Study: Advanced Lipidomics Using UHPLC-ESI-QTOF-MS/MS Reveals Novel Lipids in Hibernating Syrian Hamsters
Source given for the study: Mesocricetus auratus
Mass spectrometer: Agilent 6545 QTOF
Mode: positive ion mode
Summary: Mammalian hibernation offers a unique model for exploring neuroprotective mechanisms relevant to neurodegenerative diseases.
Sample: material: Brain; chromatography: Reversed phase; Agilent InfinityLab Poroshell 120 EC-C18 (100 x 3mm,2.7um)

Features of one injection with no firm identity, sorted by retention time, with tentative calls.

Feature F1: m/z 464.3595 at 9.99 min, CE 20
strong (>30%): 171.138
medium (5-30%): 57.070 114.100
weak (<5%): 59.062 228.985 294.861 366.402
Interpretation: [M+NH4]+ of C24H46O7; probably Tetraethylene glycol di(2-ethylhexanoate), CCCCC(CC)C(=O)OCCOCCOCCOCCOC(=O)C(CC)CCCC or a near isomer.
Chance of each structure for C24H46O7 [M+NH4]+: Tetraethylene glycol di(2-ethylhexanoate), CCCCC(CC)C(=O)OCCOCCOCCOCCOC(=O)C(CC)CCCC, p=0.31 | 2-[2-[2-(2-octanoyloxyethoxy)ethoxy]ethoxy]ethyl octanoate, CCCCCCCC(=O)OCCOCCOCCOCCOC(=O)CCCCCCC, p=0.04 | CC(C)CCCCC(=O)OCCOCCOCCOCCOC(=O)CCCCC(C)C, p=0.03 | CCCCCCCC(=O)OCCOCCOCCOCCOC(=O)C(CC)CCCC, p=0.03 | something else, p=0.59
Annotated peaks: 171.138 C10H19O2+ | 57.070 C4H9+

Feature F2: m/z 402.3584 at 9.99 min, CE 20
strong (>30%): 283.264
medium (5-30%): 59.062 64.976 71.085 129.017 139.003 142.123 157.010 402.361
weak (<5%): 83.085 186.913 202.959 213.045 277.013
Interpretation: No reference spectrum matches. Formula candidates: C23H48NO4+, score 0.71. Assuming C23H48NO4+: fragments: 283.264 C18H35O2+, 71.085 C5H11+.

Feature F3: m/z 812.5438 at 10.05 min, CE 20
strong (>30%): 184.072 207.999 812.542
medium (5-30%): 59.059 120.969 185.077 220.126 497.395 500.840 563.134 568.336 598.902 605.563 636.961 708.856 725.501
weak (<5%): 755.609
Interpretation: Best ion formula, uncertain: C44H79NO10P+.
Annotated peaks: 812.542 precursor | 605.563 C43H73O+ | 568.336 C30H51NO7P+ | 207.999 C5H7NO6P+ | 184.072 C5H15NO4P+ | 120.969 C2H2O4P+

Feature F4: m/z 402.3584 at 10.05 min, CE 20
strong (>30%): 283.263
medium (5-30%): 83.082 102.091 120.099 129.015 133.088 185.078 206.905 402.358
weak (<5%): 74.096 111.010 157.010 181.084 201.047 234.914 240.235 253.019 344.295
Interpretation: Best ion formula, uncertain: C23H48NO4+. This spectrum alone may not be enough to confirm it.
Annotated peaks: 402.358 precursor | 283.263 C18H35O2+ | 102.091 C5H12NO+ | 74.096 C4H12N+

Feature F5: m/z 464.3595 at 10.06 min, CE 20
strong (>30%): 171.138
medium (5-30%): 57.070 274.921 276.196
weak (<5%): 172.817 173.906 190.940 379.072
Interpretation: [M+NH4]+ of C24H46O7; probably Tetraethylene glycol di(2-ethylhexanoate), CCCCC(CC)C(=O)OCCOCCOCCOCCOC(=O)C(CC)CCCC or a near isomer.
Chance of each structure for C24H46O7 [M+NH4]+: Tetraethylene glycol di(2-ethylhexanoate), CCCCC(CC)C(=O)OCCOCCOCCOCCOC(=O)C(CC)CCCC, p=0.37 | something else, p=0.63
Annotated peaks: 171.138 C10H19O2+ | 57.070 C4H9+

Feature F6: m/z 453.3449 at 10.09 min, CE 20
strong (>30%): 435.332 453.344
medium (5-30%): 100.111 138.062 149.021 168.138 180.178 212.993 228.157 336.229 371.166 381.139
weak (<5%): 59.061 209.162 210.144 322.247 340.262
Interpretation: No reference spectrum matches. Formula candidates: C24H45N4O4+, score 0.41. Mass differences fit H2O to 435.332. Small ions: 100.111 C6H14N+, 59.061 C2H7N2+.

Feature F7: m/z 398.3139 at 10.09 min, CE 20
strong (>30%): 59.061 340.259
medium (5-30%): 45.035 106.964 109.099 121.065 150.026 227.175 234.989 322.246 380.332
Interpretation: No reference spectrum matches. No confident formula. Small ions: 59.061 C2H7N2+, 45.035 C2H5O+.

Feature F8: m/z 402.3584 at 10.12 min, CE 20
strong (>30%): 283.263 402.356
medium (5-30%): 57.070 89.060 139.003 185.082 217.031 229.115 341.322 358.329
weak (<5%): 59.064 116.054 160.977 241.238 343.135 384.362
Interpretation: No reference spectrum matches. Formula candidates: C23H48NO4+, score 0.80. Assuming C23H48NO4+: fragment formulas: 358.329 C21H44NO3+, 283.263 C18H35O2+, 57.070 C4H9+.

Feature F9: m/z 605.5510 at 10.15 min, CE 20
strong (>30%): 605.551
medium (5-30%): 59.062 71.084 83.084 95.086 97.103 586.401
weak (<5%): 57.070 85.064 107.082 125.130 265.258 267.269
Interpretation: Best ion formula, uncertain: C39H73O4+.
Annotated peaks: 605.551 precursor | 267.269 C18H35O+ | 95.086 C7H11+ | 85.064 C5H9O+ | 83.084 C6H11+ | 71.084 C5H11+ | 57.070 C4H9+

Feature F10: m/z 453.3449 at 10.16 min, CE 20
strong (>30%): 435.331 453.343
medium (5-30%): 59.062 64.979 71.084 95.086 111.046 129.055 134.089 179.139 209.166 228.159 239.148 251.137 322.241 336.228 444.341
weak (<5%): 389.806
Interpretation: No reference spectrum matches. No confident formula. Mass differences fit H2O to 435.331. Small ions: 95.086 C7H11+, 71.084 C5H11+, 59.062 C2H7N2+.

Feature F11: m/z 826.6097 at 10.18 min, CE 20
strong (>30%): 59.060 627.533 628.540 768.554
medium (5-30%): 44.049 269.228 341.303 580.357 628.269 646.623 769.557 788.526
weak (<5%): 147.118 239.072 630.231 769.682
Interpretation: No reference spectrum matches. No confident formula. Small ions: 59.060 C2H7N2+, 44.049 C2H6N+.

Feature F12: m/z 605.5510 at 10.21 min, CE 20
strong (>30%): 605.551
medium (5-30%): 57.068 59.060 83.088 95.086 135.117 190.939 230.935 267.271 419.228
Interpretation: Best ion formula, uncertain: C39H73O4+.

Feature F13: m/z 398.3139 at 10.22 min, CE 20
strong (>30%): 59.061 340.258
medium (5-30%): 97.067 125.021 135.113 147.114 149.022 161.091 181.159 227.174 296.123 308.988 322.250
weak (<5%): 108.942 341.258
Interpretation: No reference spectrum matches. Formula candidates: C20H40N5O3+, score 0.35. Small ions: 59.061 C2H7N2+.

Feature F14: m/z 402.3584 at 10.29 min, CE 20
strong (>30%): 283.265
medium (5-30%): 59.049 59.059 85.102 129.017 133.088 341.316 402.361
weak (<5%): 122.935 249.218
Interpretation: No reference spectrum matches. Formula candidates: C23H48NO4+, score 0.55. Assuming C23H48NO4+: peaks explained: 283.265 C18H35O2+, 85.102 C6H13+, 59.049 C3H7O+.

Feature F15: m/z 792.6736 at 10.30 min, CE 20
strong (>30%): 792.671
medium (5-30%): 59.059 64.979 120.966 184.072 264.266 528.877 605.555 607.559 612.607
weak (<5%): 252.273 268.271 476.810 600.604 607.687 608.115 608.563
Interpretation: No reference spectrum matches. No confident formula. Mass differences fit C6H12O6 to 612.607. Small ions: 59.059 C2H7N2+.
